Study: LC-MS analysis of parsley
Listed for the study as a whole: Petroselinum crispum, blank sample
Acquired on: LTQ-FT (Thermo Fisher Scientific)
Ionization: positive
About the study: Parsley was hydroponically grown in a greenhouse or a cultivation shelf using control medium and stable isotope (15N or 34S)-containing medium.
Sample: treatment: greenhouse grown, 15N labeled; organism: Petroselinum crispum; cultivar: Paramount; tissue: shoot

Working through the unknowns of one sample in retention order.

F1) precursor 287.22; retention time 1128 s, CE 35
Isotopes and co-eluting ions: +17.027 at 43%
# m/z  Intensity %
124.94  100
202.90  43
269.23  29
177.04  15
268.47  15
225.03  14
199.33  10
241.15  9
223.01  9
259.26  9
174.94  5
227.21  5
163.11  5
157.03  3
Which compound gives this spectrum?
Ion formula probably C16H31O4+. The call may need more than this one scan.

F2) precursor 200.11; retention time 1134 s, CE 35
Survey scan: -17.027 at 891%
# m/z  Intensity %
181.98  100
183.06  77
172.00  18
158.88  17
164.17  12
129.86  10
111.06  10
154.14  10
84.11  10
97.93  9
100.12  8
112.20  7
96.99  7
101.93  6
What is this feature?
Ion formula probably C6H18NO6+. This ion alone may not settle the call.

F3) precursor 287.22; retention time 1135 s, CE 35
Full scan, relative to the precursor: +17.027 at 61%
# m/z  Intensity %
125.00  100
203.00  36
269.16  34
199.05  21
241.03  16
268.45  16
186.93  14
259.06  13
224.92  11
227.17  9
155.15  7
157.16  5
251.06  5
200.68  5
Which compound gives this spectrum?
Ion formula probably C16H31O4+. The call may need more than this one scan.

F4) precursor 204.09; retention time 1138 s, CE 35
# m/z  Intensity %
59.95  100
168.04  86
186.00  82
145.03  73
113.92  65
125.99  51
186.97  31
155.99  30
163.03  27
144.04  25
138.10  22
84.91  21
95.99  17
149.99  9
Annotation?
Ion formula probably C8H14NO5+. This ion alone may not settle the call.

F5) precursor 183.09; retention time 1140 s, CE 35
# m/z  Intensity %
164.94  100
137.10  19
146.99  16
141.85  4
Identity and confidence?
Ion formula probably C6H15O6+. This scan alone may not settle the call. The spectrum may be mixed.

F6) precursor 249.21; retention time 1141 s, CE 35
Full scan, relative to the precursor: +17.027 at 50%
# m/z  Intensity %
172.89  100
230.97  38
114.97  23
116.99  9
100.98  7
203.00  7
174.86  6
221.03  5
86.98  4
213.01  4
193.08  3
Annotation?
Ion formula probably C13H29O4+. The call may need more than this one scan.

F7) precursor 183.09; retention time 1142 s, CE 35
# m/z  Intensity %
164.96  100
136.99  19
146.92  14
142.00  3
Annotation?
Ion formula probably C6H15O6+. This scan alone may not settle the call. The spectrum may be mixed.

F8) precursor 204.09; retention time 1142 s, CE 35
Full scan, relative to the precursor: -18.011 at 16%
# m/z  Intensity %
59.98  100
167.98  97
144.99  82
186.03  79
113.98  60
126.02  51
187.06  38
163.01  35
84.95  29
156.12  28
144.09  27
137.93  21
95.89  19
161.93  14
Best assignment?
Composition C8H14NO5+; not identified further. This scan alone may not settle the call.

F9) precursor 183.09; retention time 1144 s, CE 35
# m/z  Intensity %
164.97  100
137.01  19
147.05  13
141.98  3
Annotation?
Ion formula probably C6H15O6+. This scan alone may not settle the call. The spectrum may be mixed.

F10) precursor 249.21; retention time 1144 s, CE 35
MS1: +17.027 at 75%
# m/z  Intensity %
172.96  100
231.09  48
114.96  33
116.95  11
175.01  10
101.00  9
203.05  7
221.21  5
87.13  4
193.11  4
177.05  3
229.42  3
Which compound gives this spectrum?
Ion formula probably C13H29O4+. The call may need more than this one scan.

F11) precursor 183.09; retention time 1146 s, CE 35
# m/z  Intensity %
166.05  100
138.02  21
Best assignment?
Ion formula probably C9H12NO3+. The selected precursor is its M+1 isotope peak. The spectrum may be mixed.

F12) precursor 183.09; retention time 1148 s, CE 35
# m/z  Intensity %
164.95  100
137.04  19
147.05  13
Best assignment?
Ion formula probably C6H15O6+. This scan alone may not settle the call. The spectrum may be mixed.

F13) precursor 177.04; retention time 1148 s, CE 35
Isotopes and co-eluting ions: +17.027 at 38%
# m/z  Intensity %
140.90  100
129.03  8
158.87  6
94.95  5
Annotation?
Composition C6H9O6+; not identified further. This scan alone may not settle the call.

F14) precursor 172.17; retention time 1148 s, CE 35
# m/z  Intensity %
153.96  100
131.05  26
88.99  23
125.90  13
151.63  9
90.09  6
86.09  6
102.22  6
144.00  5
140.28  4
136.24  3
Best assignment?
Ion formula probably C10H22NO+. This scan alone may not settle the call.

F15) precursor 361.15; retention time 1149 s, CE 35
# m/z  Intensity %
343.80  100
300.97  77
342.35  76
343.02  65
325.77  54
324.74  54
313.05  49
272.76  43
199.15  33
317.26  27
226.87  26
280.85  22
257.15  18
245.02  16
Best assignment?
Ion formula probably C12H26NO11+. The selected precursor is its M+1 isotope peak.

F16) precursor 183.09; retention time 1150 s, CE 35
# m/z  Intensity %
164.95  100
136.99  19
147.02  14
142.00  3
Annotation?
Ion formula probably C6H15O6+. This scan alone may not settle the call. The spectrum may be mixed.

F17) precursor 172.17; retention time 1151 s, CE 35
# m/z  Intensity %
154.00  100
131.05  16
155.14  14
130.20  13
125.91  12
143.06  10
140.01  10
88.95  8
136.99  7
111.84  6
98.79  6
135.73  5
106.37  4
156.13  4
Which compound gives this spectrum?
Ion formula probably C10H22NO+. This scan alone may not settle the call. The spectrum may be mixed.

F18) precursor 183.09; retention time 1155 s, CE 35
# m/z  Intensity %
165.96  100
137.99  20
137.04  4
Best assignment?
Ion formula probably C9H12NO3+. The selected precursor is its M+1 isotope peak. The spectrum may be mixed.

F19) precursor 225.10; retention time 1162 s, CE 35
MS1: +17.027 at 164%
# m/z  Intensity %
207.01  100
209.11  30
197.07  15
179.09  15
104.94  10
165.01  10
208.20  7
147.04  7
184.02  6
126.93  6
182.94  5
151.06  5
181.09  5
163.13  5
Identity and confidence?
Ion formula probably C9H13N4O3+. The call may need more than this one scan.

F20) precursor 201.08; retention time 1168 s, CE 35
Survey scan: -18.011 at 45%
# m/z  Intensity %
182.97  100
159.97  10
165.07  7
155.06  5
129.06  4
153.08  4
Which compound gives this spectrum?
Ion formula probably C9H13O5+. The call may need more than this one scan.

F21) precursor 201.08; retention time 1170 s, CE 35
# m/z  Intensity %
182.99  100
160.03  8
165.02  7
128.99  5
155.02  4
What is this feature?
Ion formula probably C9H13O5+. The call may need more than this one scan. The spectrum may be mixed.

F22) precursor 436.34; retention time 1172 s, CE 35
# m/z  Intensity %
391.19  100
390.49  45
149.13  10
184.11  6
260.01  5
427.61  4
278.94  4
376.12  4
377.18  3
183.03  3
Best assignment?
Ion formula probably C26H46NO4+. The call may need more than this one scan.

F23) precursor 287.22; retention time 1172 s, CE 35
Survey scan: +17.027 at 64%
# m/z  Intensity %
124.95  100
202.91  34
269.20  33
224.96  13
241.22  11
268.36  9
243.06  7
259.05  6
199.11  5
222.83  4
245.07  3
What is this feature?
Ion formula probably C16H31O4+. The call may need more than this one scan.

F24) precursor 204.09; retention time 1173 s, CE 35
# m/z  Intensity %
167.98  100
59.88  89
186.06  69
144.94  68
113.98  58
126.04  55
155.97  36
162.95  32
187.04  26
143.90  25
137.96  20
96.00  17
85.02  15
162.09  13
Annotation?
Ion formula probably C8H14NO5+. This ion alone may not settle the call.

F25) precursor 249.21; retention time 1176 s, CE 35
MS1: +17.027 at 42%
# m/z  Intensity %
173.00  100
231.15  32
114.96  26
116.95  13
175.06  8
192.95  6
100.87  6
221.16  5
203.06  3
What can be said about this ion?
Ion formula probably C13H29O4+. The call may need more than this one scan.

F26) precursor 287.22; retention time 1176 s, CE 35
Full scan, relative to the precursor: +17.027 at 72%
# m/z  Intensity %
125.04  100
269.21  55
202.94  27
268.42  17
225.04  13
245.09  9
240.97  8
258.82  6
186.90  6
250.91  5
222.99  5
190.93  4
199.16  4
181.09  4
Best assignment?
Ion formula probably C16H31O4+. The call may need more than this one scan.

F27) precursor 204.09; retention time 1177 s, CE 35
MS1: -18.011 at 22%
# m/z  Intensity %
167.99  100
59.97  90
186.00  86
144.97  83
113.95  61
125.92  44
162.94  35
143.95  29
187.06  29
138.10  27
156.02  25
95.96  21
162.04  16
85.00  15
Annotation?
Ion formula probably C8H14NO5+. The call may need more than this one scan.

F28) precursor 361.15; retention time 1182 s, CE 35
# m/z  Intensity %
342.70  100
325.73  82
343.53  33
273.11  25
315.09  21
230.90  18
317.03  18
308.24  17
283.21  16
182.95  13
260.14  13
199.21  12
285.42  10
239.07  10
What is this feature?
Ion formula probably C12H26NO11+. The selected precursor is its M+1 isotope peak.

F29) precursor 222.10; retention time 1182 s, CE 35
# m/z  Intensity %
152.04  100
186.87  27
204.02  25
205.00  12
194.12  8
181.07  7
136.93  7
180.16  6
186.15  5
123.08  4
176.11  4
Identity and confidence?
Ion formula probably C9H12N5O2+. The call may need more than this one scan. The spectrum may be mixed.
